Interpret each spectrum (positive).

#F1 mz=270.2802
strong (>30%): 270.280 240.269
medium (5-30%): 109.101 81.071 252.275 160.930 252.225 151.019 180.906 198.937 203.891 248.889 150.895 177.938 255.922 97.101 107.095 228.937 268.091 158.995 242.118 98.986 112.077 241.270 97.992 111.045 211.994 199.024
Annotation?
Tentative composition C17H36NO+. Eluted at 5.1 min.

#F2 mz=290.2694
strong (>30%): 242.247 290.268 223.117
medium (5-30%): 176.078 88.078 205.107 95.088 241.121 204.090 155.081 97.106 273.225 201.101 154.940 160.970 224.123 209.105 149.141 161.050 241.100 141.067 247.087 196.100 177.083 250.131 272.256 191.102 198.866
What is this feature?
Tentative composition C16H36NO3+. Much of the strong signal is not assigned to this ion. Eluted at 4.5 min.

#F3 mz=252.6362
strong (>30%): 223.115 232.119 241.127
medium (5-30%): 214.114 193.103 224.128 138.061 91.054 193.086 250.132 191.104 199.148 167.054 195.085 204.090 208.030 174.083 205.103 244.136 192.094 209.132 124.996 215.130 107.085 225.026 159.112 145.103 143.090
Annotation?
No confident match or formula. Eluted at 4.5 min.

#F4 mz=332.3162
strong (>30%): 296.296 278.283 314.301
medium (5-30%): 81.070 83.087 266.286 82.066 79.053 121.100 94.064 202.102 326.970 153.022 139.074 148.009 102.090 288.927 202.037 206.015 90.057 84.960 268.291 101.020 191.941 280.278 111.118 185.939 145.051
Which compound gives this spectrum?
The ion is C19H42NO3+. Eluted at 5.2 min.

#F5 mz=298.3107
strong (>30%): 298.310 [C19H40NO+ (precursor)] 268.300 [C18H38N+ (loss of CH2O)]
medium (5-30%): 270.281 95.086 [C7H11+] 269.308 282.278 [C18H36NO+ (loss of CH4)] 81.070 [C6H9+] 280.299 [C19H38N+ (loss of H2O)] 281.306 97.102 [C7H13+] 254.291 109.104
weak (<5%): 271.278 264.271 86.060 [C4H8NO+] 83.086 [C6H11+] 135.118 [C10H15+ (loss of C9H25NO)] 283.287 265.272 284.299 171.139 181.028 225.221 [C15H29O+ (loss of C4H11N)] 229.990 121.100 96.089 111.120 220.884
What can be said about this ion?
C19H40NO+; most likely C19H39NO as [M+H]+. No structure assigned. Estimated probability 0.71. Eluted at 5.7 min.

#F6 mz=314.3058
strong (>30%): 268.301 [C18H38N+ (loss of CH2O2)] 284.294 [C18H38NO+ (loss of CH2O)] 298.309 314.304 [C19H40NO2+ (precursor)] 296.296 [C19H38NO+ (loss of H2O)] 280.302 95.087 [C7H11+]
medium (5-30%): 81.072 83.085 [C6H11+] 254.287 269.304 285.297 85.101 [C6H13+] 278.289 253.080 281.306 102.948 297.291 154.013 223.966 279.300 179.153 276.902 184.203 111.114 151.150 226.224 248.068
Identity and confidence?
C19H40NO2+; most likely C19H39NO2 as [M+H]+. No structure assigned. Estimated probability 0.78. Eluted at 5.9 min.

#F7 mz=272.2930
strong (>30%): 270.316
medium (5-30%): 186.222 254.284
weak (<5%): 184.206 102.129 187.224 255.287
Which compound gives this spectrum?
C17H38NO+; most likely C17H37NO as [M+H]+. No structure assigned. Much of the strong signal is not assigned to this ion. Eluted at 5.5 min.

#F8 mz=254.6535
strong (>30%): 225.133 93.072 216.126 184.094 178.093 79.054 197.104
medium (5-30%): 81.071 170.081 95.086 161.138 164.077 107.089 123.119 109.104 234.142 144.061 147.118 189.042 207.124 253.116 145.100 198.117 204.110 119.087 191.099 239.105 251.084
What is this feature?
No annotation. Eluted at 6.0 min.

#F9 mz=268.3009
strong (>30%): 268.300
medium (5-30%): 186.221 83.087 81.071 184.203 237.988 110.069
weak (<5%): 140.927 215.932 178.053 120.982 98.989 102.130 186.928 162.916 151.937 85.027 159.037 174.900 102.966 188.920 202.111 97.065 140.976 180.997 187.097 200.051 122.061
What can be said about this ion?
Tentative composition C18H38N+. Eluted at 5.8 min.

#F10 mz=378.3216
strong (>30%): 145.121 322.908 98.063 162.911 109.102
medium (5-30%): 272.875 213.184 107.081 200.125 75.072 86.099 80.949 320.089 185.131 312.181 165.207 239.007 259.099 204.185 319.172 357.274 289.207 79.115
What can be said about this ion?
Tentative composition C20H44NO5+. This scan alone may not settle the call. Much of the strong signal is not assigned to this ion. Eluted at 6.3 min.

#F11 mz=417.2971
strong (>30%): 145.062 [C5H9N2O3+] 106.050 [C3H8NO3+] 237.225
medium (5-30%): 266.247 [C17H32NO+ (loss of C4H9NO5)] 116.034 [C4H6NO3+] 219.206 [C11H27N2O2+ (loss of C10H14O4)] 357.277 [C19H37N2O4+ (loss of C2H4O2)] 97.103 88.038 381.279 382.285 [C21H38N2O4+•] 163.150 214.892 135.118 93.069 [C7H9+] 355.186 107.086 [C8H11+] 119.087 249.117 364.265 329.817 195.974 288.936 85.103 332.856 371.216 221.148 352.763
Which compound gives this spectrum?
C21H41N2O6+; most likely C21H40N2O6 as [M+H]+. No structure assigned. This scan alone may not settle the call. Estimated probability 0.70. Eluted at 6.1 min.

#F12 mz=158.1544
strong (>30%): 102.092 [C5H12NO+ (loss of C4H8)] 158.157
medium (5-30%): 89.943 90.948 120.109 91.054 141.038 88.953 100.942 87.067 113.963
weak (<5%): 114.964 143.082
What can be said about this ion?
C9H20NO+; most likely C9H19NO as [M+H]+. No structure assigned. Estimated probability 0.74. Eluted at 4.5 min.

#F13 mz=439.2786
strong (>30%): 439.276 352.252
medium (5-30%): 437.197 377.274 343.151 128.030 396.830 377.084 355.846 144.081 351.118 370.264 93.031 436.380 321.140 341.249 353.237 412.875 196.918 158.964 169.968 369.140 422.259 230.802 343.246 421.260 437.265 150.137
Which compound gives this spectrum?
Tentative composition C21H40N2NaO6+. This scan alone may not settle the call. Eluted at 6.1 min.

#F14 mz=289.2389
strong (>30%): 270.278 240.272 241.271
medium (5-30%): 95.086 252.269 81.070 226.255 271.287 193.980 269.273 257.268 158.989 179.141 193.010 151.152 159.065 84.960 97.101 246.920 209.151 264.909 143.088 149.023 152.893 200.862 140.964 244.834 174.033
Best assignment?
Tentative composition C16H33O4+. This scan alone may not settle the call. Much of the strong signal is not assigned to this ion. Eluted at 5.3 min.

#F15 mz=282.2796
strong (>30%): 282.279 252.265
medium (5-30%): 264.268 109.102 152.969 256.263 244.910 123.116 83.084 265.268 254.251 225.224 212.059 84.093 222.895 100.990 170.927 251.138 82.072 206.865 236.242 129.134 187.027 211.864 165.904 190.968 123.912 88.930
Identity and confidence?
Tentative composition C18H36NO+. Eluted at 5.4 min.

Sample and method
Sample origin: Bacteroides caccae
Acquired on: maXis
Strain: Bacteroides caccae CL03T12C61
Time: 72 h anaerobic incubation
Method: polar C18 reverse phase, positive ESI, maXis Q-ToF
Extract: methanol
Medium: fecal culture medium with bile salts
Material: bacterial culture
Data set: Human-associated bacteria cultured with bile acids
